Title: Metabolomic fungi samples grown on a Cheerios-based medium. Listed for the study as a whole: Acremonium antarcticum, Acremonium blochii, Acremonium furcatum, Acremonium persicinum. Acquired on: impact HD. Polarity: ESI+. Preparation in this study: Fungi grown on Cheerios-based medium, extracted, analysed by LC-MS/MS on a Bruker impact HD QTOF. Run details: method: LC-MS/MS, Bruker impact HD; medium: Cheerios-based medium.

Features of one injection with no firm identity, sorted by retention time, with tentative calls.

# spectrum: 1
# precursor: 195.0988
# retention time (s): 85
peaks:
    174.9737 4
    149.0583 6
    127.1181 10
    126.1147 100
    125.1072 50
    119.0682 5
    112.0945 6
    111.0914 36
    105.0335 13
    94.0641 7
Small ions: 125.1072 C7H13N2+. No confident formula. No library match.

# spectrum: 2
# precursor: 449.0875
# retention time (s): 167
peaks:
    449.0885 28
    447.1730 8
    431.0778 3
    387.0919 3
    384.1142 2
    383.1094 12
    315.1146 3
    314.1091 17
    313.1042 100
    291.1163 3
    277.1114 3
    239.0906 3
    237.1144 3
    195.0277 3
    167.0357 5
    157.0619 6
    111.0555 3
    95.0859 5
Tentatively Cyclosulfoxicurvularin, CC1CCCC2C(C(=O)c3c(O)cc(O)cc3CC(=O)O1)C(O)(C(=O)O)C[S+]2[O-] (C19H22O9S, [M+Na]+). Estimated probability 0.63.
Peaks:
  m/z 449.0885 precursor
  m/z 383.1094 C19H20NaO7+ loss of H2O2S
  m/z 167.0357 C5H11O4S+
  m/z 157.0619 C9H10NaO+
  m/z 95.0859 C7H11+
Possible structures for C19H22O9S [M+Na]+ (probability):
  Cyclosulfoxicurvularin, CC1CCCC2C(C(=O)c3c(O)cc(O)cc3CC(=O)O1)C(O)(C(=O)O)C[S+]2[O-] 0.63
  CC1CCCC(S(=O)CC(=O)C(=O)O)CC(=O)c2c(O)cc(O)cc2CC(=O)O1 (in silico) 0.03
  something else 0.34

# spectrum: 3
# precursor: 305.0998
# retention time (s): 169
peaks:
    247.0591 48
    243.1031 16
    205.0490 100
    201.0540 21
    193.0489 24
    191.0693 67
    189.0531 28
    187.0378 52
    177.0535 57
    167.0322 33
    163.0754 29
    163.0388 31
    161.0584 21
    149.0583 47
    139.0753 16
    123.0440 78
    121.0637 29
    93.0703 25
Best ion formula, uncertain: C14H18NaO6+. Estimated probability 0.79.
Peaks:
  m/z 205.0490 C11H9O4+
  m/z 201.0540 C12H9O3+
  m/z 193.0489 C10H9O4+
  m/z 191.0693 C11H11O3+
  m/z 189.0531 C11H9O3+
  m/z 187.0378 C11H7O3+
  m/z 177.0535 C10H9O3+
  m/z 167.0322 C8H7O4+
  m/z 163.0754 C10H11O2+
  m/z 163.0388 C9H7O3+
  m/z 161.0584 C10H9O2+
  m/z 149.0583 C9H9O2+
  m/z 139.0753 C8H11O2+
  m/z 121.0637 C8H9O+
  m/z 93.0703 C7H9+

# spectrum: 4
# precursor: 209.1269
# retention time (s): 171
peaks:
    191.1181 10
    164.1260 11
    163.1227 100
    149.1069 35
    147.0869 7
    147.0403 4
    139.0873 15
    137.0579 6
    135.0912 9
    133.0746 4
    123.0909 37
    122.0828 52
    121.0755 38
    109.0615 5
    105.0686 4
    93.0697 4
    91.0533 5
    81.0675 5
Best ion formula, uncertain: C11H17N2O2+. A better scan would help confirm this. Estimated probability 0.83.
Peaks:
  m/z 163.1227 C10H15N2+ loss of CH2O2
  m/z 149.1069 C9H13N2+ loss of C2H4O2
  m/z 135.0912 C8H11N2+ loss of C3H6O2
  m/z 133.0746 C8H9N2+ loss of C3H8O2
  m/z 122.0828 C7H10N2+•
  m/z 121.0755 C7H9N2+ loss of C4H8O2
  m/z 93.0697 C7H9+
  m/z 91.0533 C7H7+

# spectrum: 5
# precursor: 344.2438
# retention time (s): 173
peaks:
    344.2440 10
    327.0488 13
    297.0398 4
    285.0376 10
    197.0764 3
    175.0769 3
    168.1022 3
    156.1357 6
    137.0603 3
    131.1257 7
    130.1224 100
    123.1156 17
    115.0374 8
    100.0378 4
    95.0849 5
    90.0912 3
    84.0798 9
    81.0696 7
C18H34NO5+; most likely C18H33NO5 as [M+H]+. No structure assigned. A better scan would help confirm this. Estimated probability 0.81.
Peaks:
  m/z 344.2440 precursor
  m/z 130.1224 C7H16NO+
  m/z 123.1156 C9H15+
  m/z 115.0374 C5H7O3+
  m/z 95.0849 C7H11+
  m/z 84.0798 C5H10N+
  m/z 81.0696 C6H9+

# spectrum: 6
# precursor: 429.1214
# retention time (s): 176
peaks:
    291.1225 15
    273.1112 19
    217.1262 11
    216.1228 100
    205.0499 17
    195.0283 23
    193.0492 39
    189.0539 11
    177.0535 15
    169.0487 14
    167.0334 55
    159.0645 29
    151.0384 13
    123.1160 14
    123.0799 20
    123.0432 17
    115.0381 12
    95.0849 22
C19H25O9S+; most likely C19H24O9S as [M+H]+. No structure assigned. Estimated probability 0.88.
Peaks:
  m/z 291.1225 C16H19O5+
  m/z 273.1112 C16H17O4+
  m/z 195.0283 C9H7O5+
  m/z 193.0492 C10H9O4+
  m/z 189.0539 C11H9O3+
  m/z 177.0535 C10H9O3+
  m/z 169.0487 C8H9O4+
  m/z 167.0334 C8H7O4+
  m/z 159.0645 C7H11O4+
  m/z 151.0384 C8H7O3+
  m/z 123.1160 C9H15+
  m/z 115.0381 C5H7O3+
  m/z 95.0849 C7H11+

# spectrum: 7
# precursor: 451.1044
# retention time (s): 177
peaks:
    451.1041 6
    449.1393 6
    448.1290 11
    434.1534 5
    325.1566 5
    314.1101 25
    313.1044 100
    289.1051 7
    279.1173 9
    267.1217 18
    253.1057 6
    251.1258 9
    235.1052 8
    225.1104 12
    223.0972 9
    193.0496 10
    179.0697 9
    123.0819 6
C19H24NaO9S+; most likely C19H24O9S as [M+Na]+. No structure assigned. Another ion of the same compound would help confirm this. Estimated probability 0.79.
Peaks:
  m/z 451.1041 precursor
  m/z 289.1051 C16H17O5+
  m/z 267.1217 C14H19O5+
  m/z 253.1057 C13H17O5+
  m/z 251.1258 C14H19O4+
  m/z 225.1104 C12H17O4+
  m/z 193.0496 C10H9O4+
  m/z 179.0697 C10H11O3+

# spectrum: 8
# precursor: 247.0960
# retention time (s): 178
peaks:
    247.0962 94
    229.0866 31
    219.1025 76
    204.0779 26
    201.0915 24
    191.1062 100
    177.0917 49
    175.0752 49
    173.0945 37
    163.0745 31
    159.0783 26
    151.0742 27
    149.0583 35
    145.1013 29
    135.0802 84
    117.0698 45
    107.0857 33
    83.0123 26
C14H15O4+; most likely C14H14O4 as [M+H]+. No structure assigned. Estimated probability 0.82.
Peaks:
  m/z 247.0962 precursor
  m/z 204.0779 C12H12O3+•
  m/z 191.1062 C12H15O2+ loss of C2O2
  m/z 175.0752 C11H11O2+ loss of C3H4O2
  m/z 173.0945 C12H13O+ loss of C2H2O3
  m/z 163.0745 C10H11O2+ loss of C4H4O2
  m/z 151.0742 C9H11O2+ loss of C5H4O2
  m/z 149.0583 C9H9O2+ loss of C5H6O2
  m/z 145.1013 C11H13+
  m/z 135.0802 C9H11O+
  m/z 117.0698 C9H9+
  m/z 107.0857 C8H11+
  m/z 83.0123 C4H3O2+

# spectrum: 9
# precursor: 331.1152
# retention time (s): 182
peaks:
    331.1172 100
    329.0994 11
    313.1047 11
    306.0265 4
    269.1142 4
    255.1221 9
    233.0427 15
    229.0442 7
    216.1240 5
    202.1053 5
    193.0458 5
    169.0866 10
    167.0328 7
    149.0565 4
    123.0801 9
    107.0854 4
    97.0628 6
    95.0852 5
Mass differences fit H2O to 313.1047. Small ions: 107.0854 C8H11+, 95.0852 C7H11+. No confident formula. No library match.

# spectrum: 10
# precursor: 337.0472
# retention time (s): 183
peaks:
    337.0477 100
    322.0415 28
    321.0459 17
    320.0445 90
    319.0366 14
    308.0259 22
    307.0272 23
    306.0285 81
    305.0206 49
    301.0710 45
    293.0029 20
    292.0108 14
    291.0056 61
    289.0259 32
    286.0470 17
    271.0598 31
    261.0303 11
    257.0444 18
Best ion formula, uncertain: C16H14ClO6+. Estimated probability 0.80.
Peaks:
  m/z 337.0477 precursor
  m/z 320.0445 C16H13ClO5+•
  m/z 319.0366 C16H12ClO5+ loss of H2O
  m/z 306.0285 C15H11ClO5+•
  m/z 305.0206 C15H10ClO5+ loss of CH4O
  m/z 291.0056 C14H8ClO5+ loss of C2H6O
  m/z 289.0259 C15H10ClO4+ loss of CH4O2
  m/z 271.0598 C15H11O5+ loss of CH3ClO
  m/z 261.0303 C14H10ClO3+ loss of C2H4O3
  m/z 257.0444 C14H9O5+ loss of C2H5ClO

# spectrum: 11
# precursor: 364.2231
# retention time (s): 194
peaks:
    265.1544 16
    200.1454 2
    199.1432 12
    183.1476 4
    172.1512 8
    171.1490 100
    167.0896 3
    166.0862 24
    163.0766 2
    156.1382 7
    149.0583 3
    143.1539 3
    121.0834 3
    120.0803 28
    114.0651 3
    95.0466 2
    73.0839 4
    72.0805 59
Likely Val-Val-Phe, CC(C)C(N)C(=O)NC(C(=O)NC(Cc1ccccc1)C(=O)O)C(C)C or a close isomer (C19H29N3O4, [M+H]+). Estimated probability 0.73.
Peaks:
  m/z 265.1544 C14H21N2O3+ loss of C5H9NO
  m/z 199.1432 C10H19N2O2+
  m/z 183.1476 C10H19N2O+
  m/z 171.1490 C9H19N2O+
  m/z 166.0862 C9H12NO2+
  m/z 156.1382 C9H18NO+
  m/z 120.0803 C8H10N+
  m/z 72.0805 C4H10N+
Possible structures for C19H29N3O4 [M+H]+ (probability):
  Val-Val-Phe, CC(C)C(N)C(=O)NC(C(=O)NC(Cc1ccccc1)C(=O)O)C(C)C 0.73
  something else 0.27

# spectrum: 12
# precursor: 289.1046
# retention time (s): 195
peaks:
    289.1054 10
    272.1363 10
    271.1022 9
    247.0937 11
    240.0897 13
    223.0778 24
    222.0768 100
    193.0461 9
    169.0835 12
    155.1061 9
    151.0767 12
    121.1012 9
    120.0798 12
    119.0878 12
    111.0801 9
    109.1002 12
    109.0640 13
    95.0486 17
Mass differences fit C2H2O to 247.0937. Small ions: 155.1061 C9H15O2+, 121.1012 C9H13+, 120.0798 C8H10N+, 111.0801 C7H11O+, 109.1002 C8H13+. No confident formula. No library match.

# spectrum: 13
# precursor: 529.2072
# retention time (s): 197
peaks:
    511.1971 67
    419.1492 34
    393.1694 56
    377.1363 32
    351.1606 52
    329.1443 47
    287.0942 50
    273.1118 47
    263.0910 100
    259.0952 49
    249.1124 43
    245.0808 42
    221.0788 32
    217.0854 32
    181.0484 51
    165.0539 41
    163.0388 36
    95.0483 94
Formula candidates: C29H29N4O6+ 0.26. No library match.

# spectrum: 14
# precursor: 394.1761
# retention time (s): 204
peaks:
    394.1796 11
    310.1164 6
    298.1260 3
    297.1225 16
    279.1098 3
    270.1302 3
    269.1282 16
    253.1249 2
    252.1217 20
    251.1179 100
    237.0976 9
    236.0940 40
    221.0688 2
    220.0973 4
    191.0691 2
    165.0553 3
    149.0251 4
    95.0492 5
Tentatively Fumindoline B, COc1ccc2c(c1)[nH]c1c(C=C(C)C)nc(C(=O)N3CCCC3C(=O)O)cc12 (C22H23N3O4, [M+H]+). Class: Harmala alkaloids. Estimated probability 0.63.
Peaks:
  m/z 310.1164 C17H16N3O3+ loss of C5H8O
  m/z 297.1225 C17H17N2O3+ loss of C5H7NO
  m/z 269.1282 C16H17N2O2+
  m/z 251.1179 C16H15N2O+
  m/z 236.0940 C15H12N2O+•
  m/z 95.0492 C6H7O+
Possible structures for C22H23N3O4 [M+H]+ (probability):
  Fumindoline B, COc1ccc2c(c1)[nH]c1c(C=C(C)C)nc(C(=O)N3CCCC3C(=O)O)cc12 0.63
  something else 0.37

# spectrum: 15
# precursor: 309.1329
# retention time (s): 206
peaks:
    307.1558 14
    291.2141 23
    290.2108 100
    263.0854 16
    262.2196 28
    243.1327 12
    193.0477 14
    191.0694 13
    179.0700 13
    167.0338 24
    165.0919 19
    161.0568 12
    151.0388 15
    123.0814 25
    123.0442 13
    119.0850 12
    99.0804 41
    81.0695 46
Best ion formula, uncertain: C16H21O6+.

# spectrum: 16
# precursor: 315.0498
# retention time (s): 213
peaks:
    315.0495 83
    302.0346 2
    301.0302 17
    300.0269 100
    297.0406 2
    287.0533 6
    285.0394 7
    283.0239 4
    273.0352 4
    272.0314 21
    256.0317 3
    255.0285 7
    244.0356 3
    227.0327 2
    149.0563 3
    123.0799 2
Formula candidates: C11H16NaO7S+ 0.20. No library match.

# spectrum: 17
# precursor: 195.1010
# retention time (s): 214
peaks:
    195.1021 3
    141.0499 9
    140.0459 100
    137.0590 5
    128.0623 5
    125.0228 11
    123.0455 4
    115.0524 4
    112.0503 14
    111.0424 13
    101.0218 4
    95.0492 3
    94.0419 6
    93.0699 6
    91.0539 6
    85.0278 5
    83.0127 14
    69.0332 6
C11H15O3+; most likely C11H14O3 as [M+H]+. No structure assigned. Estimated probability 0.80.
Peaks:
  m/z 195.1021 precursor
  m/z 140.0459 C7H8O3+•
  m/z 125.0228 C6H5O3+ loss of C5H10
  m/z 93.0699 C7H9+
  m/z 91.0539 C7H7+
  m/z 85.0278 C4H5O2+
  m/z 83.0127 C4H3O2+
  m/z 69.0332 C4H5O+

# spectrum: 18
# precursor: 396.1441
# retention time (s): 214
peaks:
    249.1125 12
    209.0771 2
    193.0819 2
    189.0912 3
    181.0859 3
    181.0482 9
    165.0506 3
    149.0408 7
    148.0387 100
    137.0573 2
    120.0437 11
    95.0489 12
Best ion formula, uncertain: C22H22NO6+. Estimated probability 0.80.
Peaks:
  m/z 249.1125 C17H15NO+•
  m/z 181.0482 C9H9O4+
  m/z 148.0387 C8H6NO2+
  m/z 120.0437 C7H6NO+
  m/z 95.0489 C6H7O+

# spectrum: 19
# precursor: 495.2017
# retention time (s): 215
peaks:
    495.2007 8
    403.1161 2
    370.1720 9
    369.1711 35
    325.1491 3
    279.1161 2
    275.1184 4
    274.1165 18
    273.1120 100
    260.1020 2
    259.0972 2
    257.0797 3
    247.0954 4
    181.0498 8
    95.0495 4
C29H27N4O4+; most likely C29H26N4O4 as [M+H]+. No structure assigned. Estimated probability 0.79.

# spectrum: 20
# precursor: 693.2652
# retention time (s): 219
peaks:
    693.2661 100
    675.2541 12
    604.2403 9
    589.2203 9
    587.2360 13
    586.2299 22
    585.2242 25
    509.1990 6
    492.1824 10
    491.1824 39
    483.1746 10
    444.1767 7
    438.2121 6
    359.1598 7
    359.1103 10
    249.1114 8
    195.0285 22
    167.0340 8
Mass differences fit H2O to 675.2541. No confident formula. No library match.

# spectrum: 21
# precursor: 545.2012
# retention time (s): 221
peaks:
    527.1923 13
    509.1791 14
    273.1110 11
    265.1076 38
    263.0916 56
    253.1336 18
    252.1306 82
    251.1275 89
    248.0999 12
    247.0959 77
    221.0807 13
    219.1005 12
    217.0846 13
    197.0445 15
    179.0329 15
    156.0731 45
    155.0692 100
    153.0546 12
Mass differences fit 2 H2O to 509.1791. Small ions: 153.0546 C8H9O3+. No confident formula. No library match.

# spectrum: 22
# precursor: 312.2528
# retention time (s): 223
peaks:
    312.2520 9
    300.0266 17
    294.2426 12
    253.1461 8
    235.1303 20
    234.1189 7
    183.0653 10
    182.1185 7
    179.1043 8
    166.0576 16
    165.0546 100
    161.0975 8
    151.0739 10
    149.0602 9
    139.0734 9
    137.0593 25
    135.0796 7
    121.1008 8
Best ion formula, uncertain: C18H34NO3+.

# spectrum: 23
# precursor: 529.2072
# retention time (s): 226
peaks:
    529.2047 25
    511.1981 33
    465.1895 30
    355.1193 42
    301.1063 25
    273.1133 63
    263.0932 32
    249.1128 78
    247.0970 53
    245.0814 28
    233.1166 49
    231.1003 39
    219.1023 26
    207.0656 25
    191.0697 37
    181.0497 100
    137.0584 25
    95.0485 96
The ion is C28H33O10+. A better scan would help confirm this. Estimated probability 0.97.
Peaks:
  m/z 529.2047 precursor
  m/z 465.1895 C27H29O7+ loss of CH2O2 + H2O
  m/z 301.1063 C17H17O5+
  m/z 233.1166 C14H17O3+
  m/z 231.1003 C14H15O3+
  m/z 191.0697 C11H11O3+
  m/z 181.0497 C9H9O4+
  m/z 95.0485 C6H7O+

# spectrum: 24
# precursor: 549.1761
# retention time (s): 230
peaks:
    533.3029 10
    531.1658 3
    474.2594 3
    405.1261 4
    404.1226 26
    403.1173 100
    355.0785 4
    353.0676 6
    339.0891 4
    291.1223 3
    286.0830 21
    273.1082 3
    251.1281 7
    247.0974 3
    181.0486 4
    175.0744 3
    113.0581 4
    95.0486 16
Mass differences fit C6H10O4 to 403.1173. Formula candidates: C31H25N4O6+ 0.15. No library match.

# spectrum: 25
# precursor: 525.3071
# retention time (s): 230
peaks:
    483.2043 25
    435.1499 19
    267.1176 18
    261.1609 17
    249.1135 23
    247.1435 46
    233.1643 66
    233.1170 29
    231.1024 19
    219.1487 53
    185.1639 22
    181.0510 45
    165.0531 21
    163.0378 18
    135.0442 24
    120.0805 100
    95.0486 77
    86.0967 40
C29H41N4O5+; most likely C29H40N4O5 as [M+H]+. No structure assigned. A better scan would help confirm this. Estimated probability 0.78.
Peaks:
  m/z 247.1435 C14H19N2O2+
  m/z 233.1643 C14H21N2O+
  m/z 233.1170 C14H17O3+
  m/z 231.1024 C17H13N+•
  m/z 219.1487 C13H19N2O+
  m/z 185.1639 C10H21N2O+
  m/z 165.0531 C9H9O3+
  m/z 163.0378 C9H7O3+
  m/z 135.0442 C8H7O2+
  m/z 120.0805 C8H10N+
  m/z 95.0486 C6H7O+
  m/z 86.0967 C5H12N+
